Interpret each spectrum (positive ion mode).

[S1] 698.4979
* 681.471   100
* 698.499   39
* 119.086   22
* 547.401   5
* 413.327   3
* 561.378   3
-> Mass differences fit NH3 to 681.471. Assigned ions: 681.471 C42H65O7+, 119.086 C9H11+. Ion formula probably C42H68NO7+. Confidence 0.58. tR 370 s.
Structure candidates for C42H64O7 [M+NH4]+, most likely first: CCCCCCCCCCCCCCCCCC(=O)OCC(O)C1OC(c2ccc(C)c(C)c2)OC2COC(c3ccc(C)c(C)c3)OC21, p=0.14; not listed, p=0.86

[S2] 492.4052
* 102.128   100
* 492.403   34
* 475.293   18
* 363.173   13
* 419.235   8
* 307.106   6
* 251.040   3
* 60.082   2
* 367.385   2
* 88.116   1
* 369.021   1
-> Fragments with one fitting formula: 102.128 C6H16N+. Candidate ion formulas, none certain: C30H54NO4+, score 0.29. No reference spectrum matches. tR 380 s.

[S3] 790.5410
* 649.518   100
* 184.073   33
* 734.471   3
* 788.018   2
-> Mass differences fit C2H8NO4P to 649.518. Ion formula probably C45H77NO8P+. tR 382 s.

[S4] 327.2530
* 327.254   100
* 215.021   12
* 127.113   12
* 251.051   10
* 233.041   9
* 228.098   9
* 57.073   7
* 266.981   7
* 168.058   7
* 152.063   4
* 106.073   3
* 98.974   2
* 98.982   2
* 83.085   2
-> Ion formula probably C19H35O4+. This spectrum alone may not be enough to confirm it. tR 384 s.

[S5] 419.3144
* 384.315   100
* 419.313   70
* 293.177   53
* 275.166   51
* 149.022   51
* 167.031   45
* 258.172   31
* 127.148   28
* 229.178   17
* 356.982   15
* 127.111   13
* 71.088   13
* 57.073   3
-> Peaks explained: 293.177 C17H25O4+, 275.166 C17H23O3+, 149.022 C8H5O3+. Ion C26H43O4+, likely [M+H]+ of C26H42O4; structure open. Class: Benzene and substituted derivatives. Confidence 0.94. tR 384 s.
Structure candidates for C26H42O4 [M+H]+, most likely first: Bis(3,5,5-trimethylhexyl) phthalate, CC(CCOC(=O)c1ccccc1C(=O)OCCC(C)CC(C)(C)C)CC(C)(C)C, p=0.08; Diisononyl phthalate, CC(C)CCCCCCOC(=O)c1ccccc1C(=O)OCCCCCCC(C)C, p=0.06; not listed, p=0.86

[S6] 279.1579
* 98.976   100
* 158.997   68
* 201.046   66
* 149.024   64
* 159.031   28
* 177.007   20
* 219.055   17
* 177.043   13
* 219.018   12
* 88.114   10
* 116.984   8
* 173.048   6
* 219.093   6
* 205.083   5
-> Reads as calcium adduct ion (CaC10H27N2O4+). Confidence 0.73. tR 394 s.

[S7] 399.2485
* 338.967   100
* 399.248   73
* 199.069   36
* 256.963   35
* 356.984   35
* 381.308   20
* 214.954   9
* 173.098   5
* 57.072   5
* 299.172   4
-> Ion formula probably C18H40O7P+. Much of the strong signal is not assigned to this ion. tR 397 s.

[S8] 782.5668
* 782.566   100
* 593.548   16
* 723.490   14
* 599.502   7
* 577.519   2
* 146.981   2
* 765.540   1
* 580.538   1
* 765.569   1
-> Mass differences fit C3H9N to 723.490. Fragments: 765.540 C42H79NaO8P+, 723.490 C39H73NaO8P+, 146.981 C2H5NaO4P+. Ion C42H82NNaO8P+, likely [M+Na]+ of C42H82NO8P; structure open. Confidence 0.91. tR 400 s.

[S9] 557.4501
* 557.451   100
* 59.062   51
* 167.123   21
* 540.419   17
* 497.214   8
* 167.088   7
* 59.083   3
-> Composition C31H61N2O6+; not identified further. This ion alone may not settle the call. tR 403 s.

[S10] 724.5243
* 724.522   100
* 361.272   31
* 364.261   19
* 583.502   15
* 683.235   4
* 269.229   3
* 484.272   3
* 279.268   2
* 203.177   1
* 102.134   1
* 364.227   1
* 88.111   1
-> Mass differences fit C2H8NO4P to 583.502. Peaks explained: 361.272 C23H37O3+, 279.268 C19H35O+, 269.229 C20H29+. A weak lead: PE O-36:5, C41H74NO7P, [M+H]+. Confidence 0.57. tR 404 s.

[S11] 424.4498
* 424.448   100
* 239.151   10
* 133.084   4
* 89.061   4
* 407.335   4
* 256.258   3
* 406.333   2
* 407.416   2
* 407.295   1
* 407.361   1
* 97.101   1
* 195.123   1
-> Ion formula probably C28H58NO+. This spectrum alone may not be enough to confirm it. tR 404 s.

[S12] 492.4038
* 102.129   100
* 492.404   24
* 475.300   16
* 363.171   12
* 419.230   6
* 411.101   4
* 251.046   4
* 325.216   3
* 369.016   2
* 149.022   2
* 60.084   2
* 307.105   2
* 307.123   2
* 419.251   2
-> Fragments with one fitting formula: 102.129 C6H16N+. Candidate ion formulas, none certain: C30H54NO4+, score 0.09. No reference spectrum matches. tR 405 s.

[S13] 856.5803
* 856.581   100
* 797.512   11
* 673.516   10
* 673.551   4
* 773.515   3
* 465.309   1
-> Mass differences fit C3H9N to 797.512. Likely the lipid PC 40:6 (C48H84NO8P, [M+Na]+). Confidence 0.75. tR 406 s.

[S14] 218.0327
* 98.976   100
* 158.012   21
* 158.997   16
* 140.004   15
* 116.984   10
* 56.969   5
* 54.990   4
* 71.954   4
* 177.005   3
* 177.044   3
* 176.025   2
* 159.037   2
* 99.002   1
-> Reads as calcium adduct ion (CaC6H12NO5+). Confidence 0.62. tR 409 s.

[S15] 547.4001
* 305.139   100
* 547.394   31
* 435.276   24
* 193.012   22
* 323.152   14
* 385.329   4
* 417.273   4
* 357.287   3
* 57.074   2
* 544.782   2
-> Fragment formulas: 435.276 C25H39O6+, 323.152 C17H23O6+, 305.139 C17H21O5+, 193.012 C9H5O5+. Ion C33H55O6+, likely [M+H]+ of C33H54O6; structure open. Class: Benzene and substituted derivatives. Confidence 0.97. tR 409 s.
Structure candidates for C33H54O6 [M+H]+, most likely first: trioctyl benzene-1,2,4-tricarboxylate, CCCCCCCCOC(=O)c1ccc(C(=O)OCCCCCCCC)c(C(=O)OCCCCCCCC)c1, p=0.18; Tris(2-ethylhexyl)trimellitate, CCCCC(CC)COC(=O)c1ccc(C(=O)OCC(CC)CCCC)c(C(=O)OCC(CC)CCCC)c1, p=0.12; tris(6-methylheptyl) benzene-1,2,4-tricarboxylate, CC(C)CCCCCOC(=O)c1ccc(C(=O)OCCCCCC(C)C)c(C(=O)OCCCCCC(C)C)c1, p=0.08; trioctan-2-yl benzene-1,2,4-tricarboxylate, CCCCCCC(C)OC(=O)c1ccc(C(=O)OC(C)CCCCCC)c(C(=O)OC(C)CCCCCC)c1, p=0.04; not listed, p=0.58

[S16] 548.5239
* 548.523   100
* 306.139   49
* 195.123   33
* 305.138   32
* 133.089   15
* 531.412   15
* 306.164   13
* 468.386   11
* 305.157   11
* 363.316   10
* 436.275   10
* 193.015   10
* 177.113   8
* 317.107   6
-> Ion formula probably C32H70NO5+. This scan alone may not settle the call. tR 409 s.

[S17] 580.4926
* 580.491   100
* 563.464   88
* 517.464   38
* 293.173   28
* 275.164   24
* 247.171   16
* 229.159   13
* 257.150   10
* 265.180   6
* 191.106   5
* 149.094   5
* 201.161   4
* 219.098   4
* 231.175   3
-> Mass differences fit NH3 to 563.464. Main product ions: 563.464 C35H63O5+, 517.464 C34H61O3+, 293.173 C17H25O4+. Ion C35H66NO5+, likely [M+NH4]+ of C35H62O5; structure open. Confidence 0.89. tR 410 s.

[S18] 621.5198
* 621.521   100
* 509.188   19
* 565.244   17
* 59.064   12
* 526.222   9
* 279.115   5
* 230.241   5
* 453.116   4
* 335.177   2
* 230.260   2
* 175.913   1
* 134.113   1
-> Composition C37H69N2O5+; not identified further. This ion alone may not settle the call. tR 410 s.

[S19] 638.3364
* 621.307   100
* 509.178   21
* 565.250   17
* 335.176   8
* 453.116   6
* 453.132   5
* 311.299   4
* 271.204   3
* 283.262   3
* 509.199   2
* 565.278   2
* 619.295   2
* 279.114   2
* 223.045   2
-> Mass differences fit NH3 to 621.307. Main product ions: 621.307 C33H51O7P2+, 565.250 C29H43O7P2+. Ion formula probably C33H54NO7P2+. Confidence 0.59. tR 410 s.
Structure candidates for C33H50O7P2 [M+NH4]+, most likely first: CC(C)(C)c1ccc(OP2OCC3(CO2)COP(=O)(Oc2ccc(C(C)(C)C)cc2C(C)(C)C)OC3)c(C(C)(C)C)c1, p=0.21; not listed, p=0.79

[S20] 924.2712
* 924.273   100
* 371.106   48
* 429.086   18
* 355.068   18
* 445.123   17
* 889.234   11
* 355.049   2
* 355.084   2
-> Likely siloxane background ion. Confidence 0.95. tR 411 s.

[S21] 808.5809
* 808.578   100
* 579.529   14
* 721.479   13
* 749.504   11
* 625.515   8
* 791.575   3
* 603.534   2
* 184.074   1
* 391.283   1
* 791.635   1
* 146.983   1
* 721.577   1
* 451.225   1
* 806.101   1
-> Mass differences fit C3H9N to 749.504. Main product ions: 749.504 C41H75NaO8P+, 721.479 C39H71NaO8P+. Likely the lipid PC 36:2 (C44H84NO8P, [M+Na]+). Confidence 0.78. tR 414 s.

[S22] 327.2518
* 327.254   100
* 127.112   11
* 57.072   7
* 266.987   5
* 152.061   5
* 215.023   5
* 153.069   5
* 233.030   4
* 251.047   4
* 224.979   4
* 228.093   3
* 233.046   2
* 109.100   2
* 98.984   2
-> Formula: undetermined. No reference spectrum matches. tR 415 s.

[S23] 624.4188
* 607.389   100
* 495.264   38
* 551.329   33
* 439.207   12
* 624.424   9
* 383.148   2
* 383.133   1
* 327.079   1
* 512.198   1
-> Mass differences fit NH3 to 607.389. Ion formula probably C38H59NO4P+. Confidence 0.64. tR 418 s.
Structure candidates for C38H55O4P [M+NH4]+, most likely first: CC(C)(C)c1ccc(OP(=O)(Oc2ccc(C(C)(C)C)cc2C(C)(C)C)Oc2ccc(C(C)(C)C)cc2C(C)(C)C)cc1 (in silico), p=0.15; not listed, p=0.85

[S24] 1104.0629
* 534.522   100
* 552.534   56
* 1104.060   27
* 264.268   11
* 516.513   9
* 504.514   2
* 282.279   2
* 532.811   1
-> Fragments: 516.513 C35H66NO+, 264.268 C18H34N+. Ion formula probably C70H139N2O6+. Much of the strong signal is not assigned to this ion. tR 431 s.

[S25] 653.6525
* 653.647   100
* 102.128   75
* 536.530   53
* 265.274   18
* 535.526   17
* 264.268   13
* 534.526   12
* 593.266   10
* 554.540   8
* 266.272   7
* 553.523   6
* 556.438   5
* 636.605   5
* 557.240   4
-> Fragments with one fitting formula: 102.128 C6H16N+. Candidate ion formulas, none certain: C41H85N2O3+, score 0.24. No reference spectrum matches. tR 434 s.

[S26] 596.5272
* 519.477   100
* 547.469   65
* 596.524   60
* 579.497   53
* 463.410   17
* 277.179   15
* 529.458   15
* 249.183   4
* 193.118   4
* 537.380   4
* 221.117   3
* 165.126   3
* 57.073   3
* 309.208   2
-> Mass differences fit NH3 to 579.497. Fragments: 579.497 C36H67O5+, 547.469 C35H63O4+, 529.458 C35H61O3+, 519.477 C34H63O3+, 463.410 C30H55O3+, 277.179 C17H25O3+. Ion formula probably C36H70NO5+. Confidence 0.62. tR 437 s.

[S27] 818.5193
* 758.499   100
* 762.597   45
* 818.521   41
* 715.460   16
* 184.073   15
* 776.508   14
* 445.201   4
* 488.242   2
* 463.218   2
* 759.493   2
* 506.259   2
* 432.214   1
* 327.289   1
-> Mass differences fit C2H2O to 776.508, C2H4O2 to 758.499. Formula: undetermined. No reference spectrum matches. tR 439 s.

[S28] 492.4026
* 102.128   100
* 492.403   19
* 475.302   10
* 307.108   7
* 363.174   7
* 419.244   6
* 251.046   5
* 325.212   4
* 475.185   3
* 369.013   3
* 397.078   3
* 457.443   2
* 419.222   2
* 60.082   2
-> Fragments with one fitting formula: 102.128 C6H16N+. Candidate ion formulas, none certain: C30H54NO4+, score 0.09. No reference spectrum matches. tR 442 s.

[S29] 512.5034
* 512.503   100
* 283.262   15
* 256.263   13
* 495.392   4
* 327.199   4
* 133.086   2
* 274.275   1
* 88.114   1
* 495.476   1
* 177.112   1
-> Main product ions: 283.262 C18H35O2+, 274.275 C16H36NO2+, 256.263 C16H34NO+. Ion formula probably C32H66NO3+. Confidence 0.87. tR 457 s.

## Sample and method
Organism or sample type: Homo sapiens
Clinical group: retinal detachment
Material: vitreous body
Method: positive mode
Dataset: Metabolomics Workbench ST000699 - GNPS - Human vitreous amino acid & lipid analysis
Tags: Metabolomics Workbench, ST000699, MS analysis
